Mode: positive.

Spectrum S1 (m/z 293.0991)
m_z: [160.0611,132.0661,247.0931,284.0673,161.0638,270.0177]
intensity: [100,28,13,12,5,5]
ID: Ion formula probably C10H17N2O8+. The call may need more than this one scan. RT = 8.9 min.
Peak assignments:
- 247.0931 C9H15N2O6+ loss of CH2O2
- 160.0611 C6H10NO4+ loss of C4H7NO4
- 132.0661 C5H10NO3+ loss of C5H7NO5
Ranked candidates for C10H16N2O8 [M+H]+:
- EDTA, O=C(O)CN(CCN(CC(=O)O)CC(=O)O)CC(=O)O: 48%
- not listed: 52%

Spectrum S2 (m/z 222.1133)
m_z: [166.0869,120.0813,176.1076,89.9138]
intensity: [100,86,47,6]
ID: Likely 3-phenyl-2-(propanoylamino)propanoic acid, CCC(=O)NC(Cc1ccccc1)C(=O)O (C12H15NO3, [M+H]+). Class: Carboxylic acids and derivatives. RT = 9.0 min.
Peak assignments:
- 176.1076 C11H14NO+ loss of CH2O2
- 166.0869 C9H12NO2+ (piece *NC(Cc1ccccc1)C(=O)O)
- 120.0813 C8H10N+ phenylalanine immonium
Ranked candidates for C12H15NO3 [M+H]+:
- 3-phenyl-2-(propanoylamino)propanoic acid, CCC(=O)NC(Cc1ccccc1)C(=O)O: 73%
- not listed: 27%

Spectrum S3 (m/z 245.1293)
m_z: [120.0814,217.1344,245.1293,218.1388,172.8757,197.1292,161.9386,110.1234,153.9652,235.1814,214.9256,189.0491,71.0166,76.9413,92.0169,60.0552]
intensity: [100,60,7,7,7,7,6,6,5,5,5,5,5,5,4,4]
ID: [M+H]+ of C14H16N2O2; a weak lead is cyclo(L-Phe-D-Pro), O=C1NC(Cc2ccccc2)C(=O)N2CCCC12 or something close to it. Class: Carboxylic acids and derivatives. A better scan would help confirm this. RT = 8.8 min.
Peak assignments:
- 245.1293 C14H17N2O2+ (precursor)
- 217.1344 C13H17N2O+ loss of CO
- 120.0814 C8H10N+ loss of C6H7NO2
Ranked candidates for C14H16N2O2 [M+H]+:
- cyclo(L-Phe-D-Pro), O=C1NC(Cc2ccccc2)C(=O)N2CCCC12: 26%
- CC1C(=O)N2CCCC2C(=O)N1c1ccccc1: 6%
- not listed: 68%

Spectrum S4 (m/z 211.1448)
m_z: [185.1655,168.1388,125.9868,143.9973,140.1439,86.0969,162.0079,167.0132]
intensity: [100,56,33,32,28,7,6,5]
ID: The ion is C11H19N2O2+. A better scan would help confirm this. Much of the strong signal is not assigned to this ion. RT = 7.1 min

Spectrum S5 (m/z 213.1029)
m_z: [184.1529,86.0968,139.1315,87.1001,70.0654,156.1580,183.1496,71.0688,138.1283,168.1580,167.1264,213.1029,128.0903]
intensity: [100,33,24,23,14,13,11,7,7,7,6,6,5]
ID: Fragments with one fitting formula: 138.1283 C9H16N+. RT = 6.3 min

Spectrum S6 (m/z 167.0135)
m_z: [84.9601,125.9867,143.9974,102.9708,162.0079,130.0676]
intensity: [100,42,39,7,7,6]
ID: Likely inorganic or metal-containing ion. RT = 9.5 min

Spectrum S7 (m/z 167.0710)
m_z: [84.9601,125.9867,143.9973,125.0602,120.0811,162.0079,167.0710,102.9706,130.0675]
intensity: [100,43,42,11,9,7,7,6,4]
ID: Probably not a sample metabolite as such: calcium adduct ion, CaC3H15N2O3+. RT = 7.0 min

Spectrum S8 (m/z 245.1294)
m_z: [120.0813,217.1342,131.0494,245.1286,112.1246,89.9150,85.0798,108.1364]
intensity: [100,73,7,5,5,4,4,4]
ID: The ion is C14H17N2O2+. A better scan would help confirm this. RT = 7.1 min.
Peak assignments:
- 245.1286 C14H17N2O2+ (precursor)
- 217.1342 C13H17N2O+ loss of CO
- 131.0494 C9H7O+ loss of C5H10N2O
- 120.0813 C8H10N+ loss of C6H7NO2

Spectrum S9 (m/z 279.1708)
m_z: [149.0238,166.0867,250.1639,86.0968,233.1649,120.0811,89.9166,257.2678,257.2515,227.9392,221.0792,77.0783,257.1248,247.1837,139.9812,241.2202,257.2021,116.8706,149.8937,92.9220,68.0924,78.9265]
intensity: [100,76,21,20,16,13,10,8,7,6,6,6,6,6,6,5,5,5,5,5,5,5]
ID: C15H23N2O3+; most likely C15H22N2O3 as [M+H]+. No structure assigned. RT = 6.2 min.
Peak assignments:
- 233.1649 C14H21N2O+ loss of CH2O2
- 166.0867 C9H12NO2+ loss of C6H11NO
- 149.0238 C8H5O3+ loss of C7H18N2
- 120.0811 C8H10N+ loss of C7H13NO3
- 86.0968 C5H12N+ loss of C10H11NO3
Ranked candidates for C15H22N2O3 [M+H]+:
- H-Ile-Phe, CCC(C)C(N)C(=O)NC(Cc1ccccc1)C(=O)O: 9%
- H-Leu-Phe-OH, CC(C)CC(N)C(=O)NC(Cc1ccccc1)C(=O)O: 7%
- not listed: 84%

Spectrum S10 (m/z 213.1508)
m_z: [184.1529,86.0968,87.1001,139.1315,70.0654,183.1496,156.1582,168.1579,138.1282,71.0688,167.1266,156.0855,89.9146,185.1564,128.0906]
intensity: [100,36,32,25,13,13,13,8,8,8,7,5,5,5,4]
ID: Fragments with one fitting formula: 138.1282 C9H16N+. RT = 6.4 min

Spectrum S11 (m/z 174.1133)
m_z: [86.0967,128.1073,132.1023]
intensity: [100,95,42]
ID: [M+H]+ of C8H15NO3; a weak lead is N-acetyl-l-leucine, CC(=O)NC(CC(C)C)C(=O)O or something close to it. Class: Carboxylic acids and derivatives. RT = 6.3 min.
Peak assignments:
- 132.1023 C6H14NO2+ loss of C2H2O
- 128.1073 C7H14NO+ loss of CH2O2
- 86.0967 C5H12N+ loss of C3H4O3
Ranked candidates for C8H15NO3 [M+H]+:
- N-acetyl-l-leucine, CC(=O)NC(CC(C)C)C(=O)O: 63%
- N-Acetyl-allo-isoleucine, CCC(C)C(NC(C)=O)C(=O)O: 6%
- N-acetyl-d-norleucine, CCCCC(NC(C)=O)C(=O)O: 6%
- not listed: 25%

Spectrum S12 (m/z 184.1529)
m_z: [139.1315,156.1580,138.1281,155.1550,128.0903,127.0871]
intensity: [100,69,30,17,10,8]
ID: Ion formula probably C10H19N2O+. What was isolated is the M+1 isotope of that ion. RT = 6.3 min

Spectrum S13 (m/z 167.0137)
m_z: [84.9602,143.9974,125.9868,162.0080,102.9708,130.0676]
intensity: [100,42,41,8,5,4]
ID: Likely inorganic or metal-containing ion. RT = 8.4 min

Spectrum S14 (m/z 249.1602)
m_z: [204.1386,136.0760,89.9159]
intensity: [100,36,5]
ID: Ion formula probably C14H21N2O2+. Class: Carboxylic acids and derivatives. RT = 6.1 min.
Peak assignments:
- 204.1386 C13H18NO+ loss of CH3NO
- 136.0760 C8H10NO+ loss of C6H11NO

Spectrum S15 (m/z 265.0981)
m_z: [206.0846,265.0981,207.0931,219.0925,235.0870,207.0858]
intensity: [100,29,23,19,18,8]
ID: C16H13N2O2+; most likely C16H12N2O2 as [M+H]+. No structure assigned. A better scan would help confirm this. RT = 7.9 min.
Peak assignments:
- 265.0981 C16H13N2O2+ (precursor)
- 235.0870 C15H11N2O+ loss of CH2O
- 219.0925 C15H11N2+ loss of CH2O2
- 206.0846 C14H10N2+•
Ranked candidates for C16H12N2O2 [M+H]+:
- Perlolyrine, OCc1ccc(-c2nccc3c2[nH]c2ccccc23)o1: 11%
- not listed: 89%

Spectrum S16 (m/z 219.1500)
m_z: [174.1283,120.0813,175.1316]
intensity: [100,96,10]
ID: C13H19N2O+; most likely C13H18N2O as [M+H]+. No structure assigned. RT = 9.2 min.
Peak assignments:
- 174.1283 C12H16N+ loss of CH3NO
- 120.0813 C8H10N+ loss of C5H9NO

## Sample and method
Organism: Pseudonocardia
Preparation in this study: Bacterial isolates cultured, extracted, and analysed by LC-MS on a Thermo Exactive mass spectrometer with Dionex UltiMate 3000 U-HPLC.
This injection: strain: KRD179
Project: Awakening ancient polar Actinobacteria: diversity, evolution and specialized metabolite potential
